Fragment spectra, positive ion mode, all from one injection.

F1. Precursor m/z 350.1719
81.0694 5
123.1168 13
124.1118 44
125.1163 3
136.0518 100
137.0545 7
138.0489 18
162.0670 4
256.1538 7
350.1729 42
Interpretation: Small ions: 124.1118 C8H14N+, 123.1168 C9H15+, 81.0694 C6H9+. Eluted at 11.5 min.

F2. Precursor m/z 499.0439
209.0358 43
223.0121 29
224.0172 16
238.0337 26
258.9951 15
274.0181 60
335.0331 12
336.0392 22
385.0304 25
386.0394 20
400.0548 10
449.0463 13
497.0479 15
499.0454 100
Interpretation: Unknown. Eluted at 12.5 min.

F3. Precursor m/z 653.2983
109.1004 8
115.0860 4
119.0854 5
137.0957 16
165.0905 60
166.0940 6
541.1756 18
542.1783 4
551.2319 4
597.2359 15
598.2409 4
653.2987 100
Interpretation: Mass differences fit C4H8 to 597.2359. Small ions: 137.0957 C9H13O+, 119.0854 C9H11+, 115.0860 C5H11N2O+, 109.1004 C8H13+. Eluted at 13.4 min.

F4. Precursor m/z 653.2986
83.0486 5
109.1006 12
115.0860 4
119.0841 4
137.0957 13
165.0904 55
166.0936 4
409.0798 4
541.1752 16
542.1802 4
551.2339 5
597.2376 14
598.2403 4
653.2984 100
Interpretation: Mass differences fit C4H8 to 597.2376. Small ions: 137.0957 C9H13O+, 119.0841 C9H11+, 115.0860 C5H11N2O+, 109.1006 C8H13+. Eluted at 13.5 min.

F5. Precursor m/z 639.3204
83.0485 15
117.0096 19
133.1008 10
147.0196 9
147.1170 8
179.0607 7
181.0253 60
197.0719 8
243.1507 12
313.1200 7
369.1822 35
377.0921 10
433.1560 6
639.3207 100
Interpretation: Small ions: 147.1170 C11H15+, 133.1008 C10H13+. Eluted at 14.4 min.

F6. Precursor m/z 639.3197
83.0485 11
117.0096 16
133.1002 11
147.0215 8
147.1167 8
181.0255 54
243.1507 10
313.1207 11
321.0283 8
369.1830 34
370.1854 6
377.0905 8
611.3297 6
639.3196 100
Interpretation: Small ions: 147.1167 C11H15+, 133.1002 C10H13+. Eluted at 14.4 min.

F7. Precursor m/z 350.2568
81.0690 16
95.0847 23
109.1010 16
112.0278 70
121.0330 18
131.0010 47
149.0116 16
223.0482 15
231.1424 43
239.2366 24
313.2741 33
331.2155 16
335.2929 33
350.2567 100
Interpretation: Small ions: 109.1010 C8H13+, 95.0847 C7H11+, 81.0690 C6H9+. Eluted at 14.4 min.

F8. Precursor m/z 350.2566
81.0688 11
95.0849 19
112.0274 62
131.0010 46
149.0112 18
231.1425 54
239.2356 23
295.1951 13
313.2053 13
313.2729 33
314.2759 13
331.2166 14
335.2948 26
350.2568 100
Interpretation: Small ions: 95.0849 C7H11+, 81.0688 C6H9+. Eluted at 14.5 min.

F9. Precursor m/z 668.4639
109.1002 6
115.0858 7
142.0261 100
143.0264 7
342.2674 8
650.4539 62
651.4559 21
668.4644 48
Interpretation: Mass differences fit H2O to 650.4539. Small ions: 115.0858 C5H11N2O+, 109.1002 C8H13+. Eluted at 14.5 min.

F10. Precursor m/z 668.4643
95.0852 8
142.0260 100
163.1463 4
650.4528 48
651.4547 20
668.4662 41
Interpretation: Mass differences fit H2O to 650.4528. Small ions: 95.0852 C7H11+. Eluted at 14.6 min.

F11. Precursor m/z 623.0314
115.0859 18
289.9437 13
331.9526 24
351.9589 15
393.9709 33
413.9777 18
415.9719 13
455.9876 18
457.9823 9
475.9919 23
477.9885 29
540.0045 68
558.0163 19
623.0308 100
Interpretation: Small ions: 115.0859 C5H11N2O+. Eluted at 14.6 min.

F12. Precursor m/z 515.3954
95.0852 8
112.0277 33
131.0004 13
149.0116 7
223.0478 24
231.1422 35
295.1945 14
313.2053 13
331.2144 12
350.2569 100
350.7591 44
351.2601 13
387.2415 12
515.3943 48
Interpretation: Small ions: 95.0852 C7H11+. Eluted at 14.7 min.

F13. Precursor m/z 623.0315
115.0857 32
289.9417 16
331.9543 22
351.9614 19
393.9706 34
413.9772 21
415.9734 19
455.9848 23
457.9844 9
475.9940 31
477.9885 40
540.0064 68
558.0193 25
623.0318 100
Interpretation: Small ions: 115.0857 C5H11N2O+. Eluted at 14.8 min.

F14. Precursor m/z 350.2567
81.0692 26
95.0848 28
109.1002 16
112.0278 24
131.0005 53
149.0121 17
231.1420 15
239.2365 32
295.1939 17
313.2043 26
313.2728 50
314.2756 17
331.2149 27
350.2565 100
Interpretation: Small ions: 109.1002 C8H13+, 95.0848 C7H11+, 81.0692 C6H9+. Eluted at 14.8 min.

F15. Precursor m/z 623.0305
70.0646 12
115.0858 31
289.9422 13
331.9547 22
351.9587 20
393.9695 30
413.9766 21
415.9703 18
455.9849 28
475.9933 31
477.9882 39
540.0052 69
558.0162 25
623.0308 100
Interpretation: Small ions: 115.0858 C5H11N2O+, 70.0646 C4H8N+. Often a marker: 70.0646 (proline immonium); isomers are possible. Eluted at 14.8 min.

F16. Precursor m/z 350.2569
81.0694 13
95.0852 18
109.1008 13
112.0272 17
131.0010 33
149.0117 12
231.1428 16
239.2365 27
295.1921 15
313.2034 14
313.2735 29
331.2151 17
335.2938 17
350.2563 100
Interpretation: Small ions: 109.1008 C8H13+, 95.0852 C7H11+, 81.0694 C6H9+. Eluted at 14.8 min.

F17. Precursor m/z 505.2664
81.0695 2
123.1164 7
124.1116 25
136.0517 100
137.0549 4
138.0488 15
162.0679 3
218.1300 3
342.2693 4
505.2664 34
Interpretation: Small ions: 124.1116 C8H14N+, 123.1164 C9H15+. Eluted at 14.8 min.

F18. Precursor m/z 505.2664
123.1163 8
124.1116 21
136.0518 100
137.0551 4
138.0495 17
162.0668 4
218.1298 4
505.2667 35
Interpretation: Small ions: 124.1116 C8H14N+, 123.1163 C9H15+. Eluted at 14.9 min.

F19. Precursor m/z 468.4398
81.0706 3
84.0799 5 C5H10N+
85.0643 6 C5H9O+
102.0908 31 C5H12NO+
123.1156 5 C9H15+
311.2935 46 C20H39O2+
312.2991 9
368.3517 25 C23H46NO2+
369.3561 7
468.4410 100 C29H58NO3+ (precursor)
Interpretation: Tentatively CCCCCCCCCCCCCCCCCC(=O)OCCN1C(C)(C)CC(O)CC1(C)C or a related isomer (C29H57NO3, [M+H]+). Likely class: Fatty Acyls. (p = 0.59). Eluted at 15.2 min.
Chance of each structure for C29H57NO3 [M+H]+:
- CCCCCCCCCCCCCCCCCC(=O)OCCN1C(C)(C)CC(O)CC1(C)C 0.59
- other 0.41

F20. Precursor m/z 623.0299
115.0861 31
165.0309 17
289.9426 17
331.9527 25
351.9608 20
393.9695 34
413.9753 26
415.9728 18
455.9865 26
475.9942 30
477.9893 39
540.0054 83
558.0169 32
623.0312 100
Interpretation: Small ions: 115.0861 C5H11N2O+. Eluted at 15.5 min.

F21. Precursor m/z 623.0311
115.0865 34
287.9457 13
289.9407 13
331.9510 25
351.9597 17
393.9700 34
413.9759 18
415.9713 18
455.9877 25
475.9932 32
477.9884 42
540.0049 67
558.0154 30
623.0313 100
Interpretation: Small ions: 115.0865 C5H11N2O+. Eluted at 15.6 min.

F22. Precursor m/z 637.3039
83.0489 7 C5H7O+
147.1165 30 C11H15+
163.0147 5 C5H8O4P+
239.0460 15 C11H12O4P+
260.9926 5
337.0240 77
338.0271 8
393.0866 52 C15H23O8P2+
394.0895 9
469.1172 9 C21H27O8P2+
525.1799 19 C25H35O8P2+
581.2418 26 C29H43O8P2+
582.2491 7
637.3047 100 C33H51O8P2+ (precursor)
Interpretation: Ion formula probably C33H51O8P2+. (p = 0.80). Eluted at 15.6 min.

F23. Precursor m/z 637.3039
83.0486 7 C5H7O+
147.1162 23 C11H15+
239.0460 14 C11H12O4P+
295.1096 5
337.0231 89
338.0263 9
393.0857 72 C15H23O8P2+
394.0891 11
469.1176 13 C21H27O8P2+
525.1802 30 C25H35O8P2+
526.1838 7
581.2423 37 C29H43O8P2+
582.2457 12
637.3046 100 C33H51O8P2+ (precursor)
Interpretation: Ion formula probably C33H51O8P2+. (p = 0.58). Eluted at 15.7 min.
Chance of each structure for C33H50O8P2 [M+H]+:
- CC(C)(C)c1ccc(OP2(=O)OCC3(CO2)COP(=O)(Oc2ccc(C(C)(C)C)cc2C(C)(C)C)OC3)c(C(C)(C)C)c1 0.47
- other 0.53

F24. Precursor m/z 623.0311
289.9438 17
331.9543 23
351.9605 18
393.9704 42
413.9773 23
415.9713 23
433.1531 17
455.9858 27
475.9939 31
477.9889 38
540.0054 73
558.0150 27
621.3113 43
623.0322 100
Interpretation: Not annotated. Eluted at 15.8 min.

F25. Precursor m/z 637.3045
83.0487 8 C5H7O+
147.1162 29 C11H15+
239.0463 16 C11H12O4P+
295.1090 5
337.0236 100
338.0268 10
393.0862 73 C15H23O8P2+
394.0901 11
469.1187 12
525.1802 25 C25H35O8P2+
526.1838 6
581.2427 30 C29H43O8P2+
582.2465 9
637.3050 98 C33H51O8P2+ (precursor)
Interpretation: Ion formula probably C33H51O8P2+. (p = 0.58). Eluted at 15.9 min.
Chance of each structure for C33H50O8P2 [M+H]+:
- CC(C)(C)c1ccc(OP2(=O)OCC3(CO2)COP(=O)(Oc2ccc(C(C)(C)C)cc2C(C)(C)C)OC3)c(C(C)(C)C)c1 0.47
- other 0.53

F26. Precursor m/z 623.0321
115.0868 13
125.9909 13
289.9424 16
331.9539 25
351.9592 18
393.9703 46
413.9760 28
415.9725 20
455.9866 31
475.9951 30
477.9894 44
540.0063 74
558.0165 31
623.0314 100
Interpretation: Small ions: 115.0868 C5H11N2O+. Eluted at 15.9 min.

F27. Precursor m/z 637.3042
83.0488 9 C5H7O+
147.1164 35 C11H15+
239.0463 17 C11H12O4P+
295.1095 6
337.0240 100
338.0273 11
393.0871 64
394.0904 11
469.1188 11
525.1812 20 C25H35O8P2+
526.1849 6
581.2436 32 C29H43O8P2+
582.2471 8
637.3048 95 C33H51O8P2+ (precursor)
Interpretation: Ion C33H51O8P2+, likely [M+H]+ of C33H50O8P2; structure open. Likely class: Organic phosphoric acids and derivatives. (p = 0.80). Eluted at 15.9 min.
Chance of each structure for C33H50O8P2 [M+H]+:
- CC(C)(C)c1ccc(OP2(=O)OCC3(CO2)COP(=O)(Oc2ccc(C(C)(C)C)cc2C(C)(C)C)OC3)c(C(C)(C)C)c1 0.48
- other 0.52

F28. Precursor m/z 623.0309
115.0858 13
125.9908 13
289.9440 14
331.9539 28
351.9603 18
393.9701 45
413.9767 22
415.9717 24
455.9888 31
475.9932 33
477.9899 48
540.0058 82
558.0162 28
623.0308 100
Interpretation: Small ions: 115.0858 C5H11N2O+. Eluted at 15.9 min.

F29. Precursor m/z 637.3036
83.0485 8 C5H7O+
147.1162 23 C11H15+
163.0153 5 C5H8O4P+
239.0468 11
337.0234 64
338.0270 8
393.0862 46 C15H23O8P2+
394.0880 7
469.1181 8 C21H27O8P2+
525.1809 18 C25H35O8P2+
526.1816 4
581.2438 26 C29H43O8P2+
582.2471 7
637.3051 100 C33H51O8P2+ (precursor)
Interpretation: Ion formula probably C33H51O8P2+. (p = 0.58). Eluted at 16.0 min.
Chance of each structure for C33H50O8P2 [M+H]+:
- CC(C)(C)c1ccc(OP2(=O)OCC3(CO2)COP(=O)(Oc2ccc(C(C)(C)C)cc2C(C)(C)C)OC3)c(C(C)(C)C)c1 0.47
- other 0.53

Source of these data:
Sample origin: Burkholderia cenocepacia
MS platform: impact II
Extract: ethyl acetate
Strain: K56-2
Method: positive mode, impact II
Genotype: hmgA mutant (pyomelanin-producing)
Medium: M9 minimal medium
Project: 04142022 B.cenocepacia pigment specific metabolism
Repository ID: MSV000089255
